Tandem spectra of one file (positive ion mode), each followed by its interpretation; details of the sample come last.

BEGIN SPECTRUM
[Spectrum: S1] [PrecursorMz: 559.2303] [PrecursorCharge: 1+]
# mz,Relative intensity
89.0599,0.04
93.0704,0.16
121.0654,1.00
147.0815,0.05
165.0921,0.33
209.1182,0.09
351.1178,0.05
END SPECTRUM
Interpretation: Ion C26H40O11P+, likely [M+H]+ of C26H39O11P; structure open. RT 7.8 min.
Annotated peaks: 89.0599: C4H9O2+; 93.0704: C7H9+; 121.0654: C8H9O+
Structure candidates for C26H39O11P [M+H]+, most likely first: O=P(O)(OCCOCCOCCOCCOc1ccccc1)OCCOCCOCCOc1ccccc1 (in silico): 0.16; other: 0.84

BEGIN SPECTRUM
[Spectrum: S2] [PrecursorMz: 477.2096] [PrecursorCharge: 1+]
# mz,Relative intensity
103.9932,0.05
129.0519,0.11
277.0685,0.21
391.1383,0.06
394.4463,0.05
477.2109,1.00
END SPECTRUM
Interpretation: Ranked ion formulas (unconfirmed): C23H34NaO9+, score 0.15. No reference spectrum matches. RT 7.8 min.

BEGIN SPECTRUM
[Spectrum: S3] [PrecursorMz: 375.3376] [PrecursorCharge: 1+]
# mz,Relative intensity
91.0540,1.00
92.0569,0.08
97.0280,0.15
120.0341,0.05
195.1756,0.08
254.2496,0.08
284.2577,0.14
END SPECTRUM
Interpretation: Best ion formula, uncertain: C24H43N2O+. RT 7.8 min.
Annotated peaks: 91.0540: C7H7+
Structure candidates for C24H43N2O [M]+, most likely first: benzyl-[3-(dodecanoylamino)propyl]-dimethylazanium, CCCCCCCCCCCC(=O)NCCC[N+](C)(C)Cc1ccccc1: 0.30; other: 0.70

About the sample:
Source: Escherichia coli
Instrument: Orbitrap ID-X
This injection: extract: butanol; method: Orbitrap ID-X LC-MS/MS
Data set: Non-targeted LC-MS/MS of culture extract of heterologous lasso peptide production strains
